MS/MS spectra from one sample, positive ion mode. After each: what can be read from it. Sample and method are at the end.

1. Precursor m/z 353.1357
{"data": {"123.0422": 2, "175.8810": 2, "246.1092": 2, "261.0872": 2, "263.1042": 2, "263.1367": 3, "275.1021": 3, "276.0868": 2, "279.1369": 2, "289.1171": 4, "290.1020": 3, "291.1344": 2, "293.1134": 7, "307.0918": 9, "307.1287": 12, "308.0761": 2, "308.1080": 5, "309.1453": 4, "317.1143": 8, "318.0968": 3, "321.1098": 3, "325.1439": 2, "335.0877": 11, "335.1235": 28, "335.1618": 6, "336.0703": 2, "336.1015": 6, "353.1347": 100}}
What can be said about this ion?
Losses from the precursor: H2O to 335.1235, 2 H2O to 317.1143, CH2O2 to 307.1287, C2H4O2 to 293.1134. Retention time: 1.4 min.

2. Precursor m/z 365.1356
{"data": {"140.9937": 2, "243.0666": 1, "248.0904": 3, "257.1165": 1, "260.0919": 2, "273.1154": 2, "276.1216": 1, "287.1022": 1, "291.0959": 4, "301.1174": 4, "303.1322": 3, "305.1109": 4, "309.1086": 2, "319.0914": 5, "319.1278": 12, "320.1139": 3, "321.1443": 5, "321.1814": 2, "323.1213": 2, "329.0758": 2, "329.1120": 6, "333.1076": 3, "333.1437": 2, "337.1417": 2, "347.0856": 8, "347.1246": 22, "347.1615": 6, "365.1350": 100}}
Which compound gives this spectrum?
Losses from the precursor: H2O to 347.1246, CH4O to 333.1076, CO2 to 321.1443, CH3NO to 320.1139. Retention time: 1.4 min.

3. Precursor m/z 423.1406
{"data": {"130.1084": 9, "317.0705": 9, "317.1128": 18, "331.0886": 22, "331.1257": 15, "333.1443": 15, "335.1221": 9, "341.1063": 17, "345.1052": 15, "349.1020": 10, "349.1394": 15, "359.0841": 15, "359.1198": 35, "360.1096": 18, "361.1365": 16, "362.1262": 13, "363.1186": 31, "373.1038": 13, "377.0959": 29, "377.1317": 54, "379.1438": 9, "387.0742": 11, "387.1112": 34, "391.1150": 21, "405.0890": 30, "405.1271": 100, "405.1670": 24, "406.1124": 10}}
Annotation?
Losses from the precursor: NH3 to 406.1124, C2H4O2 to 363.1186, C2H2O3 to 349.1394. Tentative formulas, best first: C19H23N2O9+ (score 0.30, explains 63%). Retention time: 1.5 min.

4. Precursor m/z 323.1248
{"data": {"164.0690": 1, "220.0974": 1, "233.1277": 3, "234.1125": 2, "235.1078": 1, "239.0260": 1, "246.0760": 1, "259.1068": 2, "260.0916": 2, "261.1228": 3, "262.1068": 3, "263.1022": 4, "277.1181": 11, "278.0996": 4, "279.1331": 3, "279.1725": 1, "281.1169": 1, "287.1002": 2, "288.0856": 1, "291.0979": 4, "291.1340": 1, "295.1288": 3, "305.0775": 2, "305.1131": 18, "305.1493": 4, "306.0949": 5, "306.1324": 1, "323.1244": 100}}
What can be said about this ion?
Losses from the precursor: H2O to 305.1131, CH4O to 291.0979, CH2O2 to 277.1181, C2H4O2 to 263.1022. Retention time: 1.5 min.

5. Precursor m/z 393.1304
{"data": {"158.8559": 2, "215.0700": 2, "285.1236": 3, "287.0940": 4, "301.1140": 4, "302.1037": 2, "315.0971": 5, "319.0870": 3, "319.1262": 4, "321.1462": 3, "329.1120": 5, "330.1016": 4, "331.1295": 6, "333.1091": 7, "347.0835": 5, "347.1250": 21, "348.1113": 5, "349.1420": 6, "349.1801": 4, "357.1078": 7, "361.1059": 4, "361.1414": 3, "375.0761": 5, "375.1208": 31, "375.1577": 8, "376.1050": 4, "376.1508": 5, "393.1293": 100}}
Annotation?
Losses from the precursor: 2 H2O to 357.1078, CH2O2 to 347.1250, C2H4O2 to 333.1091. Tentative formulas, best first: C18H22ClN4O4+ (score 0.12, explains 56%); C15H25N2O8S+ (score 0.11, explains 63%); C22H18N4NaO2+ (score 0.09, explains 56%). Retention time: 1.5 min.

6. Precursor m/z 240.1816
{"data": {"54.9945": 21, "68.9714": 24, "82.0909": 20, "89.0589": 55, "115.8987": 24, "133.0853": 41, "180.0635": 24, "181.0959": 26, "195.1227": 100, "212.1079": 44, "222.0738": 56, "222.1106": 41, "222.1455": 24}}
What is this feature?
Losses from the precursor: C2H7N to 195.1227. Retention time: 1.5 min.

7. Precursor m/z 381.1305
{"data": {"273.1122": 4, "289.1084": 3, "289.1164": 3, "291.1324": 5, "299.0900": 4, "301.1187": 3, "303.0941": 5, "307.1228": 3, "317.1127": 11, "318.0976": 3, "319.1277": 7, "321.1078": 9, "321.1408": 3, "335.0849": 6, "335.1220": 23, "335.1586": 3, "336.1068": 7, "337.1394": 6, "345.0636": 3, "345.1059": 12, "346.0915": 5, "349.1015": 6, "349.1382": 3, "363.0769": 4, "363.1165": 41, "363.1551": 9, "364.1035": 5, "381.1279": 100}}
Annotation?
Likely metal adduct ion. Retention time: 1.6 min.

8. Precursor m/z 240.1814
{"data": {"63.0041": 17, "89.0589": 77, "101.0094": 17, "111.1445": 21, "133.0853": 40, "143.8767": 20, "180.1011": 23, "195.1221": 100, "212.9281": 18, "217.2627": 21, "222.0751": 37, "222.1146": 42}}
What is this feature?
Losses from the precursor: C2H7N to 195.1221. Retention time: 1.6 min.

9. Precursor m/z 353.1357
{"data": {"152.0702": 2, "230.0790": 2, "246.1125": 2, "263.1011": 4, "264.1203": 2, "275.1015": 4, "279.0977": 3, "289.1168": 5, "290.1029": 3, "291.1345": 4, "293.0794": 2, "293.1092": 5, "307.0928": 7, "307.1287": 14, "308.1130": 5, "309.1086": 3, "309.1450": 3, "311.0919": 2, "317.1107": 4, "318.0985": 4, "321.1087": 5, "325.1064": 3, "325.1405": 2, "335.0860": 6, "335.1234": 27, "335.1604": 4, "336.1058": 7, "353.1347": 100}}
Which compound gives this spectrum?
Losses from the precursor: H2O to 335.1234, CH4O to 321.1087, CH2O2 to 307.1287, C2H6O to 307.0928. Low-mass fragments fit 152.0702 C8H10NO2+. Retention time: 1.6 min.

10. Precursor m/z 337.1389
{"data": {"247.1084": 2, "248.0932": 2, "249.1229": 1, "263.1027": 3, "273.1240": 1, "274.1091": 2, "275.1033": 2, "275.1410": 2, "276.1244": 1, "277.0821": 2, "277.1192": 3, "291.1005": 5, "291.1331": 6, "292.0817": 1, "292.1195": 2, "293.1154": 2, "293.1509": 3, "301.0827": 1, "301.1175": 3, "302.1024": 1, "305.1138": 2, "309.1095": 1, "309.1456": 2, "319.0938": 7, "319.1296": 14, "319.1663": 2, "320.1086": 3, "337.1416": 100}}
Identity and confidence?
Losses from the precursor: 2 H2O to 301.1175, CH2O2 to 291.1331. Retention time: 1.6 min.

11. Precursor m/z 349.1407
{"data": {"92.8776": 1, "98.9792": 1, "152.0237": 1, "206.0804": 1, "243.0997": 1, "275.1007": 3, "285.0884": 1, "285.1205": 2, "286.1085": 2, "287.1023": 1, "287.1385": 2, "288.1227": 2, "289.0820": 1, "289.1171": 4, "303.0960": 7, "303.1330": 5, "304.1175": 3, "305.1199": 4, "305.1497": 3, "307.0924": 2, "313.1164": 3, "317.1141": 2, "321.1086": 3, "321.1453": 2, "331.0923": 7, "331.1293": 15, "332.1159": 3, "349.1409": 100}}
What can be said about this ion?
Losses from the precursor: H2O to 331.1293, CO to 321.1453, C2H4 to 321.1086, CO2 to 305.1497. Retention time: 1.6 min.

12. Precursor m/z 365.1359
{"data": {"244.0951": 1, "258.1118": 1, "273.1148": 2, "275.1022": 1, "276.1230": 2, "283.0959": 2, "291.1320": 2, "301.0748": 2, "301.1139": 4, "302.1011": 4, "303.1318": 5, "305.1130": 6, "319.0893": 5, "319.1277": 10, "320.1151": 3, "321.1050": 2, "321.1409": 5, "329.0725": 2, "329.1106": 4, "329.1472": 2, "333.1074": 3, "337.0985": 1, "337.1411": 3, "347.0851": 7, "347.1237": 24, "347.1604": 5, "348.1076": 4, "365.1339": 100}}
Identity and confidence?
Losses from the precursor: NH3 to 348.1076, H2O to 347.1237, CO to 337.1411, C2H4O2 to 305.1130. Retention time: 1.6 min.

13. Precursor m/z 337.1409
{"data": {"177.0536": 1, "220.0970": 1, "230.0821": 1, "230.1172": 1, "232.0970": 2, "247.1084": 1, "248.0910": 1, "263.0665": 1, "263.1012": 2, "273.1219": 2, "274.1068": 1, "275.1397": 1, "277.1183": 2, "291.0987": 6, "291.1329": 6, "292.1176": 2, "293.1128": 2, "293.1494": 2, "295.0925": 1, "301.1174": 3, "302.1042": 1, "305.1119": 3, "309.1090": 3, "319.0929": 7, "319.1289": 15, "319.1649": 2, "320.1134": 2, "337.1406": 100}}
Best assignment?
Losses from the precursor: NH3 to 320.1134, H2O to 319.1289, C2H4 to 309.1090, C2H6O to 291.0987. Retention time: 1.6 min.

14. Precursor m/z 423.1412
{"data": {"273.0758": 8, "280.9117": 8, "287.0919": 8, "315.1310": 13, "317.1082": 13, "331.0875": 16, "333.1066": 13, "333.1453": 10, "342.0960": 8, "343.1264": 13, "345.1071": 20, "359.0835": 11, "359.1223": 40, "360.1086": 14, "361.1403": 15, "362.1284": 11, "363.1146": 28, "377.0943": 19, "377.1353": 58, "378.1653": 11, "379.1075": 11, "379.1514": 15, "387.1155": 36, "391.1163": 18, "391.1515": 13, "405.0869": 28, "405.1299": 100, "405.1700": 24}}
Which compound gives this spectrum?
Losses from the precursor: H2O to 405.1299, CO2 to 379.1514, CH2O2 to 377.1353. Retention time: 1.6 min.

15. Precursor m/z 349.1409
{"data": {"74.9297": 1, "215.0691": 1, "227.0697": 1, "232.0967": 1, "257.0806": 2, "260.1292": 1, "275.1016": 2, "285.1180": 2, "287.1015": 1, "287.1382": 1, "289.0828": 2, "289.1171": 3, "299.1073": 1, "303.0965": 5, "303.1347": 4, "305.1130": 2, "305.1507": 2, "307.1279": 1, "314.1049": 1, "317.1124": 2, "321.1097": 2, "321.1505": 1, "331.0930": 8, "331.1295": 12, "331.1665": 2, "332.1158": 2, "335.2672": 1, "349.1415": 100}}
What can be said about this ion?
Losses from the precursor: H2O to 331.1295, C2H4 to 321.1097, CO2 to 305.1507, CH2O2 to 303.1347. Retention time: 1.7 min.

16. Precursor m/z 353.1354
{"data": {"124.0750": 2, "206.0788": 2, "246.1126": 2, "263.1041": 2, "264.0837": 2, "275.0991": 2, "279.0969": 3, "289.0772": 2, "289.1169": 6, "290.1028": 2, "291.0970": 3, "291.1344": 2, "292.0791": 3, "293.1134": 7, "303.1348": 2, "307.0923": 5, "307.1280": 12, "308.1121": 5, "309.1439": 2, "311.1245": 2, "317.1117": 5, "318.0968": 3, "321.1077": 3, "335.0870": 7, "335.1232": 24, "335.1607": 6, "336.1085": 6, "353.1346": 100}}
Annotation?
Losses from the precursor: NH3 to 336.1085, H2O to 335.1232, C2H6O to 307.0923, C2H4O2 to 293.1134. Low-mass fragments fit 124.0750 C7H10NO+. Retention time: 1.7 min.

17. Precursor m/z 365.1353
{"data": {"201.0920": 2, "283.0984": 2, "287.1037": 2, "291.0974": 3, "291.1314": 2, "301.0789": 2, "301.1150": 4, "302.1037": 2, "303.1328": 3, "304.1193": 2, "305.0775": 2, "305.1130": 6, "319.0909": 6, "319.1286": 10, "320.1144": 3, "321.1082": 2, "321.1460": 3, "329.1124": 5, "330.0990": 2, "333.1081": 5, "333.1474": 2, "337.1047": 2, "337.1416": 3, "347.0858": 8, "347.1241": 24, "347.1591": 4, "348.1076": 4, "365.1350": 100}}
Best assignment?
Losses from the precursor: H2O to 347.1241, 2 H2O to 329.1124, CH2O2 to 319.1286, C2H4O2 to 305.1130. Retention time: 1.7 min.

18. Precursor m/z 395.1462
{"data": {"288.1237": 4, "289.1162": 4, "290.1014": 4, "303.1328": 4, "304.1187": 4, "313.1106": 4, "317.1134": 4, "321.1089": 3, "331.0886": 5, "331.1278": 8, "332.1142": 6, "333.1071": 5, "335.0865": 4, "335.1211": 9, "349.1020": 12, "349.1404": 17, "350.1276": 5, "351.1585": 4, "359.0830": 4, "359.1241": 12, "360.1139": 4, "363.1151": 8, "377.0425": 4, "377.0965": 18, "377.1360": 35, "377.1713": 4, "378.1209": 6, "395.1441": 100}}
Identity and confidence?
Losses from the precursor: H2O to 377.1360, 2 H2O to 359.1241, CH2O2 to 349.1404. Retention time: 1.7 min.

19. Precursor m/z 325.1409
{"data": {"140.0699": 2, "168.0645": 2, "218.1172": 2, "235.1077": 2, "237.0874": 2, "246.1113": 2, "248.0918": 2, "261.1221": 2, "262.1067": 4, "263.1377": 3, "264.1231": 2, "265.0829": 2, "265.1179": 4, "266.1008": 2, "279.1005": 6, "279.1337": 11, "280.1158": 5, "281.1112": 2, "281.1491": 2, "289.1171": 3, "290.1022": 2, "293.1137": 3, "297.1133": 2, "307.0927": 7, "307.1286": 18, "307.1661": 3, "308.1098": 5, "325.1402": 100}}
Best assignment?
Losses from the precursor: H2O to 307.1286, CH4O to 293.1137, H2O + NH3 to 290.1022, CH2O2 to 279.1337. Low-mass fragments fit 140.0699 C7H10NO2+. Retention time: 1.7 min.

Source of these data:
Source given for the study: environmental samples
Mass spectrometer: Q Exactive
Run details: setting: GOSHIP cruise, Pacific, deep water (>500 m); material: deep seawater dissolved organic matter
Project: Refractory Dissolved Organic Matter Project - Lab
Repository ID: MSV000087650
